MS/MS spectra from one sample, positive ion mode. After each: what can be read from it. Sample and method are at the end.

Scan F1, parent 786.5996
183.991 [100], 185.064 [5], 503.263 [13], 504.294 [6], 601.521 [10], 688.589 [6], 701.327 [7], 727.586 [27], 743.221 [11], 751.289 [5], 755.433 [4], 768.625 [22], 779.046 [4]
Ion formula probably C44H85NO8P+. A better scan would help confirm this. RT 33.0 min.
Peak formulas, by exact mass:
  688.589 C43H78NO5+ loss of CH7O3P
  601.521 C39H69O4+
  183.991 C7H5O4P+•

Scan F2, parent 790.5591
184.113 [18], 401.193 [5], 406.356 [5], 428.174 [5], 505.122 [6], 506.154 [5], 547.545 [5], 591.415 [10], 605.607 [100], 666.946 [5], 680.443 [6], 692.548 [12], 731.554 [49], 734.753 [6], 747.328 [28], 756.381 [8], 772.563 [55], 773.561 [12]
Ion formula probably C42H81NO10P+. RT 31.5 min.

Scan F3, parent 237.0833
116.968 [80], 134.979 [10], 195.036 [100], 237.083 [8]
Likely calcium adduct ion: CaC8H21O3S+. RT 31.4 min.

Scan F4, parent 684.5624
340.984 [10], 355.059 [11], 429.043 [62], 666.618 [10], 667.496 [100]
Likely siloxane background ion. A better scan would help confirm this. RT 30.8 min.

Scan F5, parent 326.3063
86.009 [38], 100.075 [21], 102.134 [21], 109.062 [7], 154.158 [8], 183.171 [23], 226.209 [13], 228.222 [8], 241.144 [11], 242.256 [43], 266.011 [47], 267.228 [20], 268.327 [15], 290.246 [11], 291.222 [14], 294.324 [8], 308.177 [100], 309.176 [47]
Ion formula probably C20H40NO2+. Some main peaks are unassigned, so the spectrum may be mixed. RT 35.2 min.

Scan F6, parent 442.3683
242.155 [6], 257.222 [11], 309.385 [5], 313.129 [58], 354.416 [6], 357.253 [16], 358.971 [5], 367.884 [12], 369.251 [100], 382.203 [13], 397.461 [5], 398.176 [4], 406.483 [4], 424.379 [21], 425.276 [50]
Ion formula probably C29H48NO2+. A better scan would help confirm this. Some main peaks are unassigned, so the spectrum may be mixed. RT 31.5 min.

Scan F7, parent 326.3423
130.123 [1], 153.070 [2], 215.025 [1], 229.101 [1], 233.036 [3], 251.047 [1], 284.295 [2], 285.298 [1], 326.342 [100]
Neutral losses: C3H6 to 284.295. By mass alone: 130.123 C7H16NO+. Formula: undetermined. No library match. RT 32.8 min.

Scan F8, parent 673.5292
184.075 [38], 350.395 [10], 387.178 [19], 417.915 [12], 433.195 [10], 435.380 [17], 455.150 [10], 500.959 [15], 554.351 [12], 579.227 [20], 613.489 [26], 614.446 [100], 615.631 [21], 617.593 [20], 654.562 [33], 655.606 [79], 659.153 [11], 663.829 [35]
Ion formula probably C37H74N2O6P+. RT 35.4 min.

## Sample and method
Species: Homo sapiens
MS platform: LTQ Orbitrap Velos
Study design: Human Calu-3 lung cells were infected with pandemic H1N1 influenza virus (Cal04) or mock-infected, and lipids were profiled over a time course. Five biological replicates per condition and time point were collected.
Strain: Calu-3
Method: lipidomics LC-MS/MS, positive mode, C18 column, LTQ Orbitrap Velos
Treatment: mock infection
Extract: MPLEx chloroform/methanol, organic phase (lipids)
Material: cultured lung cells, lipid extract
Time: 0 h
Dataset: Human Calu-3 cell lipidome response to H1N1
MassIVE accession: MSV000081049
